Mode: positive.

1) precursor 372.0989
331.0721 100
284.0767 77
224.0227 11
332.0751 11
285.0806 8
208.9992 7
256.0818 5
Tentative formulas, best first: C16H17F3N3O2S+, score 0.80; C16H19N3NaO4S+, score 0.13. Top candidate: [M+H]+ of C16H16F3N3O2S. If C16H17F3N3O2S+: fragments: 331.0721 C14H14F3N2O2S+, 208.9992 C6H4F3N2OS+. Eluted at 3.7 min.

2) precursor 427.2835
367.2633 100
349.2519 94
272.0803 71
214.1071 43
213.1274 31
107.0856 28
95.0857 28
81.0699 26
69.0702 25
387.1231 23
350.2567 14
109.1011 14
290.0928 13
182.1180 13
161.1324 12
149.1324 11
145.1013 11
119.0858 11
Composition C27H39O4+; not identified further. This scan alone may not settle the call. Eluted at 1.2 min.
Peak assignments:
367.2633 = C25H35O2+ (C2H4O2 lost)
349.2519 = C25H33O+ (C2H6O3 lost)
213.1274 = C15H17O+
161.1324 = C12H17+
149.1324 = C11H17+
145.1013 = C11H13+
119.0858 = C9H11+
109.1011 = C8H13+
107.0856 = C8H11+
95.0857 = C7H11+
81.0699 = C6H9+
69.0702 = C5H9+

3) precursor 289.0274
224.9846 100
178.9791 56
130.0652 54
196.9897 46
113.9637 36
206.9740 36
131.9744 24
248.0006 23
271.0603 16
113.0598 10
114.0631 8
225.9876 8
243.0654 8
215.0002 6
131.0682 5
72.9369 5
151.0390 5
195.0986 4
By mass alone: 130.0652 C9H8N+. Possible markers: 130.0652 (indole methylene). Eluted at 2.1 min.

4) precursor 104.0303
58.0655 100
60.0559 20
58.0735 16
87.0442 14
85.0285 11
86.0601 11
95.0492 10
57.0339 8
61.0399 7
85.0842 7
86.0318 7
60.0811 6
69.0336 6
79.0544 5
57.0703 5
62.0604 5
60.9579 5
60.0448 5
By mass alone: 57.0339 C3H5O+. Eluted at 1.0 min.

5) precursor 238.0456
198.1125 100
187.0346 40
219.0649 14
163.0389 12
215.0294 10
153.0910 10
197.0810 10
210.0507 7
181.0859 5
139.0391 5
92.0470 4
By mass alone: 139.0391 C7H7O3+. Eluted at 2.1 min.

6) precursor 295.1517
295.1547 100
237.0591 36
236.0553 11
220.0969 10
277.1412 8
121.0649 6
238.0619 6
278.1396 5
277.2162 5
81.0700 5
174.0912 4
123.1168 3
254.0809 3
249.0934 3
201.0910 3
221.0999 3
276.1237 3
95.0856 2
Mass differences fit H2O to 277.1412. By mass alone: 123.1168 C9H15+, 95.0856 C7H11+, 81.0700 C6H9+. Eluted at 3.4 min.

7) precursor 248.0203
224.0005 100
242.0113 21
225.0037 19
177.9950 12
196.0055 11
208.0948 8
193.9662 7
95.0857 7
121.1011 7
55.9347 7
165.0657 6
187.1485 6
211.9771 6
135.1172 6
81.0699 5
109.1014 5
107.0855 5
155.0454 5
Not annotated. Eluted at 1.4 min.

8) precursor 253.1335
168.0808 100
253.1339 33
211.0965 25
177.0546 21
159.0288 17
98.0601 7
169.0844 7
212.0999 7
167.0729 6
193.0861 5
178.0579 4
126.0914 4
Likely formula C16H16N2O ([M+H]+, ion C16H17N2O+). Eluted at 2.9 min.
Peak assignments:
253.1339 = C16H17N2O+ precursor
168.0808 = C12H10N+ (C4H7NO lost)
126.0914 = C7H12NO+
98.0601 = C5H8NO+

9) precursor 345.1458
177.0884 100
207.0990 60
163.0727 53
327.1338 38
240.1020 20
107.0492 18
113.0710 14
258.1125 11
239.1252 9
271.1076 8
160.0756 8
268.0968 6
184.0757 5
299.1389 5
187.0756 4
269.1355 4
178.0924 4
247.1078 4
By mass alone: 113.0710 C5H9N2O+, 107.0492 C7H7O+. Tentative formulas, best first: C13H26N2NaO5S+, score 0.08. Eluted at 4.2 min.

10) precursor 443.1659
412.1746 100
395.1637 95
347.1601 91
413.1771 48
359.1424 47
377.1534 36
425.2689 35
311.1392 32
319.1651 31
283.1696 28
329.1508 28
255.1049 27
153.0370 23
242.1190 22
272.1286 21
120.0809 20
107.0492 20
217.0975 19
By mass alone: 120.0809 C8H10N+, 107.0492 C7H7O+. Possible markers: 120.0809 (phenylalanine immonium). Eluted at 4.2 min.

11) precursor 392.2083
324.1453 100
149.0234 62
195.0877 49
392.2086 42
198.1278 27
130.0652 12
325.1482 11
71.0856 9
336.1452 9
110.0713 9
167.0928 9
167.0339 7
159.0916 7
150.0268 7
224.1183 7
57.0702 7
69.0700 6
[M+H]+ of C22H25N5O2; a weak lead is Roquefortine D, C=CC(C)(C)C12CC3C(=O)NC(Cc4cnc[nH]4)C(=O)N3C1Nc1ccccc12 or something close to it. Likely class: Indoles and derivatives. Eluted at 3.8 min.
Peak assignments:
392.2086 = C22H26N5O2+ precursor
336.1452 = C18H18N5O2+ (C4H8 lost)
324.1453 = C17H18N5O2+ (C5H8 lost)
224.1183 = C14H14N3+
198.1278 = C14H16N+
195.0877 = C8H11N4O2+
167.0928 = C7H11N4O+
159.0916 = C10H11N2+
130.0652 = C9H8N+
110.0713 = C5H8N3+
71.0856 = C5H11+
69.0700 = C5H9+
57.0702 = C4H9+
Structure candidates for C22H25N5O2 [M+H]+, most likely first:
Roquefortine D, C=CC(C)(C)C12CC3C(=O)NC(Cc4cnc[nH]4)C(=O)N3C1Nc1ccccc12 (56%)
CC(C)=CCC12CC3C(=O)NC(Cc4cnc[nH]4)C(=O)N3C1Nc1ccccc12 (12%)
CC(C)=CCc1[nH]c2ccccc2c1CC1NC(=O)C(Cc2cnc[nH]2)NC1=O (6%)
not listed (26%)

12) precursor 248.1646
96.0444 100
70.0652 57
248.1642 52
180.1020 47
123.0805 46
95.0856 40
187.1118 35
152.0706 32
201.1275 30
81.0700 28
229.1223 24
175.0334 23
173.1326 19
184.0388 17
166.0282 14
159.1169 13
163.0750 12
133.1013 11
Likely formula C15H21NO2 ([M+H]+, ion C15H22NO2+). Eluted at 3.9 min.
Peak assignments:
248.1642 = C15H22NO2+ precursor
201.1275 = C14H17O+ (CH5NO lost)
187.1118 = C13H15O+ (C2H7NO lost)
180.1020 = C10H14NO2+ (C5H8 lost)
173.1326 = C13H17+ (C2H5NO2 lost)
163.0750 = C10H11O2+ (C5H11N lost)
159.1169 = C12H15+ (C3H7NO2 lost)
152.0706 = C8H10NO2+ (C7H12 lost)
133.1013 = C10H13+
123.0805 = C8H11O+
96.0444 = C5H6NO+
95.0856 = C7H11+
81.0700 = C6H9+
70.0652 = C4H8N+

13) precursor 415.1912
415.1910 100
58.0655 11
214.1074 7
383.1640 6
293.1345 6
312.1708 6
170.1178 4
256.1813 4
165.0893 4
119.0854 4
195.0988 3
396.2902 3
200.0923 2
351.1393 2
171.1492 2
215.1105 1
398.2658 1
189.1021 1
Mass differences fit CH4O to 383.1640. By mass alone: 171.1492 C9H19N2O+, 170.1178 C9H16NO2+, 119.0854 C9H11+, 58.0655 C3H8N+. Eluted at 2.4 min.

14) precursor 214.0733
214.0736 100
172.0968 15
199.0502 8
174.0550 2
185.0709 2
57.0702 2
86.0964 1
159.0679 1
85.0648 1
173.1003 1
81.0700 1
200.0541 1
By mass alone: 86.0964 C5H12N+, 85.0648 C5H9O+, 57.0702 C4H9+. Eluted at 3.5 min.

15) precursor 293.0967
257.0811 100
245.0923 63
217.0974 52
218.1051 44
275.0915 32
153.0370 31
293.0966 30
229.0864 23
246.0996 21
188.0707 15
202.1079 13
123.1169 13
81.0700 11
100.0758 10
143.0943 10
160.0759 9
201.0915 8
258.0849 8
Likely formula C14H16N2O3S ([M+H]+, ion C14H17N2O3S+). Eluted at 3.2 min.
Peak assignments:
293.0966 = C14H17N2O3S+ precursor
246.0996 = C13H14N2O3+•
245.0923 = C13H13N2O3+ (CH4S lost)
229.0864 = C14H13O3+ (H4N2S lost)
218.1051 = C12H14N2O2+•
217.0974 = C12H13N2O2+ (C2H4OS lost)
201.0915 = C13H13O2+ (CH4N2OS lost)
188.0707 = C11H10NO2+
160.0759 = C10H10NO+
153.0370 = C8H9OS+
100.0758 = C5H10NO+
81.0700 = C6H9+
Structure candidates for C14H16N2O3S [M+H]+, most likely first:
CSC1C(=O)N(C)C(=Cc2ccc(O)cc2)C(=O)N1C (in silico) (15%)
not listed (85%)

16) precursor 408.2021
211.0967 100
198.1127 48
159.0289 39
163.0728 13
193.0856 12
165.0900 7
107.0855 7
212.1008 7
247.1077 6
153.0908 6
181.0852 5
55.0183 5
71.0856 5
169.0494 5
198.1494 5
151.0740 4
Ion formula probably C21H30NO7+. Eluted at 3.2 min.
Peak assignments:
211.0967 = C11H15O4+
198.1494 = C11H20NO2+
198.1127 = C10H16NO3+
193.0856 = C11H13O3+
181.0852 = C10H13O3+
169.0494 = C8H9O4+
159.0289 = C6H7O5+
153.0908 = C9H13O2+
107.0855 = C8H11+
71.0856 = C5H11+
55.0183 = C3H3O+

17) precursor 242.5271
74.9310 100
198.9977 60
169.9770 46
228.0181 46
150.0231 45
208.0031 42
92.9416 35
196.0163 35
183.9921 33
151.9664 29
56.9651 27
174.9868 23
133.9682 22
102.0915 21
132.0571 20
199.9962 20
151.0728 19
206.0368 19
Unknown. Eluted at 3.6 min.

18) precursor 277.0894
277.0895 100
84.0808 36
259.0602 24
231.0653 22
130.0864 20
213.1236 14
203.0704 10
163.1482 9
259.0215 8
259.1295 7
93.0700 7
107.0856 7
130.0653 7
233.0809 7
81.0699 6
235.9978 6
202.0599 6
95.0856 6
By mass alone: 130.0864 C6H12NO2+, 107.0856 C8H11+, 95.0856 C7H11+, 93.0700 C7H9+, 84.0808 C5H10N+, 81.0699 C6H9+. Possible markers: 84.0808 (lysine or pipecolate immonium). Eluted at 0.3 min.

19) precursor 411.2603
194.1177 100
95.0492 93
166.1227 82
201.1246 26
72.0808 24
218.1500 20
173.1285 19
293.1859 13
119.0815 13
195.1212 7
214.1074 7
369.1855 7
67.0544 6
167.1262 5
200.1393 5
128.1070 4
Likely formula C20H34N4O5 ([M+H]+, ion C20H35N4O5+). Likely class: Carboxylic acids and derivatives. Eluted at 3.8 min.
Peak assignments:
293.1859 = C16H25N2O3+
218.1500 = C9H20N3O3+
214.1074 = C10H16NO4+
200.1393 = C9H18N3O2+
194.1177 = C11H16NO2+
173.1285 = C8H17N2O2+
166.1227 = C10H16NO+
128.1070 = C7H14NO+
119.0815 = C4H11N2O2+
95.0492 = C6H7O+
72.0808 = C4H10N+
67.0544 = C5H7+

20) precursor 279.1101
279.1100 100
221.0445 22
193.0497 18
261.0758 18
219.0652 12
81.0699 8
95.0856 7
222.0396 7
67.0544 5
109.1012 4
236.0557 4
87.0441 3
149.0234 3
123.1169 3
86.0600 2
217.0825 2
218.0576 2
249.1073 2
Ion formula probably C15H16N2NaO2+. This scan alone may not settle the call. Eluted at 3.3 min.
Peak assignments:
279.1100 = C15H16N2NaO2+ precursor
236.0557 = C12H9N2NaO2+•
222.0396 = C11H7N2NaO2+•
221.0445 = C12H8NNaO2+•
219.0652 = C13H10NNaO+•
218.0576 = C13H9NNaO+ (C2H7NO lost)
193.0497 = C11H8NNaO+•
109.1012 = C8H13+
95.0856 = C7H11+
87.0441 = C4H7O2+
86.0600 = C4H8NO+
81.0699 = C6H9+
67.0544 = C5H7+
Structure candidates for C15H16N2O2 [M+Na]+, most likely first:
Quinolactacin B, CC(C)C1N=C(O)c2c1n(C)c1ccccc1c2=O (14%)
not listed (86%)

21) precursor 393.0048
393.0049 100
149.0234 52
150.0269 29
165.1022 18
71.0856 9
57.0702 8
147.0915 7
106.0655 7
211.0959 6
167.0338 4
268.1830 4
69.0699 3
By mass alone: 165.1022 C9H13N2O+, 147.0915 C9H11N2+, 106.0655 C7H8N+, 71.0856 C5H11+, 57.0702 C4H9+. Eluted at 1.8 min.

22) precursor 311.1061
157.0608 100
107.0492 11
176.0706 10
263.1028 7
Ion formula probably C14H19N2O4S+. Eluted at 3.9 min.
Peak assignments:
263.1028 = C13H15N2O4+ (CH4S lost)
176.0706 = C10H10NO2+
157.0608 = C6H9N2O3+
107.0492 = C7H7O+

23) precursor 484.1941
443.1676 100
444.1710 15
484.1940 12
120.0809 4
Ion formula probably C24H31NNaO8+. Another ion of the same compound would help confirm this. Eluted at 4.1 min.
Peak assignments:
484.1940 = C24H31NNaO8+ precursor
443.1676 = C22H28NaO8+ (C2H3N lost)
120.0809 = C8H10N+

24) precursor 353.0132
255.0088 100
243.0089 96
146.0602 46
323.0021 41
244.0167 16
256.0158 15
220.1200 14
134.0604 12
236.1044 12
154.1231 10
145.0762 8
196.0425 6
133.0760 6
Mass differences fit CH2O to 323.0021. By mass alone: 145.0762 C9H9N2+, 133.0760 C8H9N2+. Eluted at 2.0 min.

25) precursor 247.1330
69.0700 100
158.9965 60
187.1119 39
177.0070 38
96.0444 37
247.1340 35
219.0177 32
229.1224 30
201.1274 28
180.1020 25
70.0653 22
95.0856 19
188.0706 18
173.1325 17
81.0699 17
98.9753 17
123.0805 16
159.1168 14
Mass differences fit H2O to 229.1224, CH2O2 to 201.1274, C2H4O2 to 187.1119, C2H2O3 to 173.1325. By mass alone: 173.1325 C13H17+, 159.1168 C12H15+, 123.0805 C8H11O+, 96.0444 C5H6NO+, 95.0856 C7H11+, 81.0699 C6H9+, 70.0653 C4H8N+, 69.0700 C5H9+. Possible markers: 70.0653 (proline immonium). Eluted at 3.9 min.

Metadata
Organism listed for the study: Alternaria
Instrument: Q Exactive
Study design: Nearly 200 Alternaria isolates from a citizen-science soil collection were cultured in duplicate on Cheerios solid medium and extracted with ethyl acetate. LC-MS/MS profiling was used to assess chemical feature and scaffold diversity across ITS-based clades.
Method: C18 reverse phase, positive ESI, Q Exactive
Time: 3 weeks
Extract: ethyl acetate
Material: fungal culture extract
Title: Chemical and Genetic Fungal Diversity
MassIVE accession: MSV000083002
